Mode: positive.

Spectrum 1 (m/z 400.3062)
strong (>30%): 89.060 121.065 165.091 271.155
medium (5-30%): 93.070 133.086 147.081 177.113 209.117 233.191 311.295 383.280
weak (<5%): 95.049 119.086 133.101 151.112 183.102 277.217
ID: Tentatively Triton X-45(n=4), CC(C)(C)CC(C)(C)c1ccc(OCCOCCOCCOCCO)cc1 or a related isomer (C22H38O5, [M+NH4]+). RT 10.6 min.
Chance of each structure for C22H38O5 [M+NH4]+: Triton X-45(n=4), CC(C)(C)CC(C)(C)c1ccc(OCCOCCOCCOCCO)cc1 0.35; none of these 0.65
Peak assignments: 93.070: C7H9+; 121.065: C8H9O+; 147.081: C10H11O+; 165.091: C10H13O2+; 209.117: C12H17O3+ (loss of C10H25NO2); 271.155: C14H23O5+ (loss of C8H19N); 311.295: C20H39O2+ (loss of C2H3NO3); 383.280: C22H39O5+ (loss of NH3)

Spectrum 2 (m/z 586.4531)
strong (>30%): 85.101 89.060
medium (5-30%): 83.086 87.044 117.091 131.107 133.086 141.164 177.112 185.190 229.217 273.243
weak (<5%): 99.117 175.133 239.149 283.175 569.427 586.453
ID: Tentatively CCCCCCCCCCCOCCOCCOCCOCCOCCOCCOCCOCCOCCO or a related isomer (C29H60O10, [M+NH4]+). Likely class: Organooxygen compounds. RT 10.6 min.
Peak assignments: 83.086: C6H11+; 85.101: C6H13+; 87.044: C4H7O2+; 89.060: C4H9O2+; 99.117: C7H15+; 117.091: C6H13O2+; 131.107: C7H15O2+; 133.086: C6H13O3+; 141.164: C10H21+; 177.112: C8H17O4+; 185.190: C12H25O+; 229.217: C14H29O2+; 239.149: C10H23O6+; 273.243: C16H33O3+; 283.175: C12H27O7+; 586.453: precursor

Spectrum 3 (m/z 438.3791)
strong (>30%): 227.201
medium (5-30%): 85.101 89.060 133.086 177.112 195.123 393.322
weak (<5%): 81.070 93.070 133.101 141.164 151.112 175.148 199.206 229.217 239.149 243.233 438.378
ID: C23H52NO6+; most likely C23H48O6 as [M+NH4]+. No structure assigned. RT 10.7 min.
Peak assignments: 85.101: C6H13+; 93.070: C7H9+; 133.101: C10H13+; 195.123: C8H19O5+; 227.201: C14H27O2+; 393.322: C21H45O6+ (loss of C2H7N); 438.378: precursor

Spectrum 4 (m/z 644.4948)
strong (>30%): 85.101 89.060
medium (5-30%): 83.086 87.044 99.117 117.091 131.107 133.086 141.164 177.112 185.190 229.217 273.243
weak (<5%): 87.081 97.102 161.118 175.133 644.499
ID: Tentatively CCCCCCCCCCCCOCCOCCOCCOCCOCCOCCOCCOCCOCCOCCO or a related isomer (C32H66O11, [M+NH4]+). Likely class: Organooxygen compounds. RT 10.7 min.
Peak assignments: 83.086: C6H11+; 85.101: C6H13+; 87.044: C4H7O2+; 89.060: C4H9O2+; 99.117: C7H15+; 117.091: C6H13O2+; 131.107: C7H15O2+; 133.086: C6H13O3+; 141.164: C10H21+; 177.112: C8H17O4+; 185.190: C12H25O+; 229.217: C14H29O2+; 273.243: C16H33O3+; 644.499: precursor

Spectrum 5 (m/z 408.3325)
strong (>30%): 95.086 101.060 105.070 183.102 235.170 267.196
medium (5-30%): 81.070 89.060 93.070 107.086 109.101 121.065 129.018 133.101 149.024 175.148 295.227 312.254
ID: C21H46NO6+; most likely C21H42O6 as [M+NH4]+. No structure assigned. A better scan would help confirm this. RT 10.6 min.
Peak assignments: 81.070: C6H9+; 93.070: C7H9+; 95.086: C7H11+; 101.060: C5H9O2+; 105.070: C8H9+; 107.086: C8H11+; 109.101: C8H13+; 121.065: C8H9O+; 129.018: C5H5O4+; 133.101: C10H13+; 175.148: C13H19+; 183.102: C10H15O3+; 295.227: C18H31O3+ (loss of C3H15NO3); 312.254: C18H34NO3+ (loss of C3H12O3)

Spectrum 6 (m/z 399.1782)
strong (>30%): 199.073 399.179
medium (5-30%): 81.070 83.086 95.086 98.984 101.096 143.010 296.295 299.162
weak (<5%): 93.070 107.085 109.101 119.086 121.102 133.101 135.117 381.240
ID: Best ion formula, uncertain: C21H28NaO6+. A better scan would help confirm this. RT 10.6 min.
Peak assignments: 81.070: C6H9+; 83.086: C6H11+; 93.070: C7H9+; 95.086: C7H11+; 101.096: C6H13O+; 107.085: C8H11+; 109.101: C8H13+; 119.086: C9H11+; 121.102: C9H13+; 133.101: C10H13+; 135.117: C10H15+; 143.010: C7H4NaO2+; 199.073: C11H12NaO2+; 299.162: C17H24NaO3+ (loss of C4H4O3); 399.179: precursor

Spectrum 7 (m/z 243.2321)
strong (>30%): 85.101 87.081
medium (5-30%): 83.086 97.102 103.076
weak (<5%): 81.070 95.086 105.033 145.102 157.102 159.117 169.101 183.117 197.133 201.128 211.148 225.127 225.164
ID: C15H31O2+; most likely C15H30O2 as [M+H]+. No structure assigned. RT 10.7 min.
Peak assignments: 81.070: C6H9+ (loss of C9H22O2); 83.086: C6H11+ (loss of C9H20O2); 85.101: C6H13+ (loss of C9H18O2); 87.081: C5H11O+ (loss of C10H20O); 95.086: C7H11+ (loss of C8H20O2); 97.102: C7H13+ (loss of C8H18O2); 103.076: C5H11O2+ (loss of C10H20)

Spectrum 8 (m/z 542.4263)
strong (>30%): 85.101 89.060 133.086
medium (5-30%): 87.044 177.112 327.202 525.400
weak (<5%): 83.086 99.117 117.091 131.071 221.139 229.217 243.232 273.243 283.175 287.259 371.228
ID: Tentatively CCCCCCCCCCCOCCOCCOCCOCCOCCOCCOCCOCCO or a related isomer (C27H56O9, [M+NH4]+). Likely class: Organooxygen compounds. RT 10.7 min.
Peak assignments: 85.101: C6H13+; 87.044: C4H7O2+; 89.060: C4H9O2+; 117.091: C6H13O2+; 133.086: C6H13O3+; 177.112: C8H17O4+; 229.217: C14H29O2+; 243.232: C15H31O2+; 327.202: C14H31O8+; 371.228: C16H35O9+ (loss of C11H25N); 525.400: C27H57O9+ (loss of NH3)

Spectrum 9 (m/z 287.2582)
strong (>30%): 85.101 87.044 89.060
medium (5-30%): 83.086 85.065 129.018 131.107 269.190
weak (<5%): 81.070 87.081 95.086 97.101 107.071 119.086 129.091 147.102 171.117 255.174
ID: C17H35O3+; most likely C17H34O3 as [M+H]+. No structure assigned. RT 10.7 min.
Chance of each structure for C17H34O3 [M+H]+: 1-[2-(2-prop-2-enoxyethoxy)ethoxy]decane, C=CCOCCOCCOCCCCCCCCCC 0.44; none of these 0.56
Peak assignments: 83.086: C6H11+; 85.065: C5H9O+; 85.101: C6H13+; 87.044: C4H7O2+; 129.091: C7H13O2+ (loss of C10H22O); 131.107: C7H15O2+ (loss of C10H20O)

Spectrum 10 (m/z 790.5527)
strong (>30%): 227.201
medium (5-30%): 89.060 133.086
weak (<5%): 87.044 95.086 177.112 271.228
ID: Likely CCCCCCCCCCCC(=O)OCCOCCOCCOCCOCCOCCOCCOCCOCCOCCOCCOCCOCCO or a close isomer (C38H76O15, [M+NH4]+). Likely class: Fatty Acyls. RT 10.6 min.
Chance of each structure for C38H76O15 [M+NH4]+: CCCCCCCCCCCC(=O)OCCOCCOCCOCCOCCOCCOCCOCCOCCOCCOCCOCCOCCO 0.73; none of these 0.27
Peak assignments: 89.060: C4H9O2+; 133.086: C6H13O3+; 227.201: C14H27O2+

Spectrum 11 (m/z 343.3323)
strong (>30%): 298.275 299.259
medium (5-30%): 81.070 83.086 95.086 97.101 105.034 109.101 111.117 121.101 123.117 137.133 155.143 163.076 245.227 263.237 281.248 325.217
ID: Best ion formula, uncertain: C20H43N2O2+. The call may need more than this one scan. RT 10.6 min.
Peak assignments: 81.070: C6H9+; 83.086: C6H11+; 95.086: C7H11+; 97.101: C7H13+; 109.101: C8H13+; 111.117: C8H15+; 121.101: C9H13+; 123.117: C9H15+; 137.133: C10H17+; 155.143: C10H19O+ (loss of C10H24N2O); 298.275: C18H36NO2+ (loss of C2H7N)

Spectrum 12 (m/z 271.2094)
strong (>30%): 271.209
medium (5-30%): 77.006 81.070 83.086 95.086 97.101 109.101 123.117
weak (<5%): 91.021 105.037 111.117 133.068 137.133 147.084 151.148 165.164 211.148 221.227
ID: C16H31OS+; most likely C16H30OS as [M+H]+. No structure assigned. RT 10.5 min.
Peak assignments: 77.006: C2H5OS+ (loss of C14H26); 81.070: C6H9+ (loss of C10H22OS); 83.086: C6H11+ (loss of C10H20OS); 91.021: C3H7OS+ (loss of C13H24); 95.086: C7H11+ (loss of C9H20OS); 97.101: C7H13+ (loss of C9H18OS); 105.037: C4H9OS+ (loss of C12H22); 109.101: C8H13+ (loss of C8H18OS); 111.117: C8H15+ (loss of C8H16OS); 123.117: C9H15+ (loss of C7H16OS); 133.068: C6H13OS+ (loss of C10H18); 137.133: C10H17+ (loss of C6H14OS); 147.084: C7H15OS+ (loss of C9H16); 151.148: C11H19+ (loss of C5H12OS); 165.164: C12H21+ (loss of C4H10OS); 221.227: C16H29+ (loss of H2OS); 271.209: precursor

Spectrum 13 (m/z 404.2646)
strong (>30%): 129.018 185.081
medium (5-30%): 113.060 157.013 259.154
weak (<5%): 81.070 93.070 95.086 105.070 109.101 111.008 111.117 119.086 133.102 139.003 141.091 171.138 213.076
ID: C20H38NO7+; most likely C20H34O7 as [M+NH4]+. No structure assigned. Likely class: Carboxylic acids and derivatives. RT 10.6 min.
Peak assignments: 113.060: C6H9O2+; 129.018: C5H5O4+; 157.013: C6H5O5+; 185.081: C9H13O4+; 259.154: C13H23O5+ (loss of C7H15NO2)

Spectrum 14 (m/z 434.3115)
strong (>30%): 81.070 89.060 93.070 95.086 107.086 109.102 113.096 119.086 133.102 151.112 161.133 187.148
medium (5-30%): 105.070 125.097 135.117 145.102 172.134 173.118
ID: Best ion formula, uncertain: C22H44NO7+. RT 10.6 min.
Peak assignments: 81.070: C6H9+; 89.060: C4H9O2+; 93.070: C7H9+; 95.086: C7H11+; 105.070: C8H9+; 107.086: C8H11+; 109.102: C8H13+; 113.096: C7H13O+; 119.086: C9H11+; 125.097: C8H13O+; 133.102: C10H13+; 135.117: C10H15+; 145.102: C11H13+; 151.112: C10H15O+; 161.133: C12H17+; 172.134: C9H18NO2+; 173.118: C9H17O3+; 187.148: C14H19+

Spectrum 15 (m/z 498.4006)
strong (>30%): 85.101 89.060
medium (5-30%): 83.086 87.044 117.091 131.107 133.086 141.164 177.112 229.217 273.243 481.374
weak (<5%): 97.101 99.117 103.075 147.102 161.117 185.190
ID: Tentatively CCCCCCCCCCCOCCOCCOCCOCCOCCOCCOCCO or a related isomer (C25H52O8, [M+NH4]+). Likely class: Organooxygen compounds. RT 10.6 min.
Peak assignments: 83.086: C6H11+; 85.101: C6H13+; 87.044: C4H7O2+; 89.060: C4H9O2+; 117.091: C6H13O2+; 131.107: C7H15O2+; 133.086: C6H13O3+; 141.164: C10H21+; 177.112: C8H17O4+; 185.190: C12H25O+; 229.217: C14H29O2+; 273.243: C16H33O3+; 481.374: C25H53O8+ (loss of NH3)

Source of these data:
Source given for the study: environmental samples
MS platform: Q Exactive
Study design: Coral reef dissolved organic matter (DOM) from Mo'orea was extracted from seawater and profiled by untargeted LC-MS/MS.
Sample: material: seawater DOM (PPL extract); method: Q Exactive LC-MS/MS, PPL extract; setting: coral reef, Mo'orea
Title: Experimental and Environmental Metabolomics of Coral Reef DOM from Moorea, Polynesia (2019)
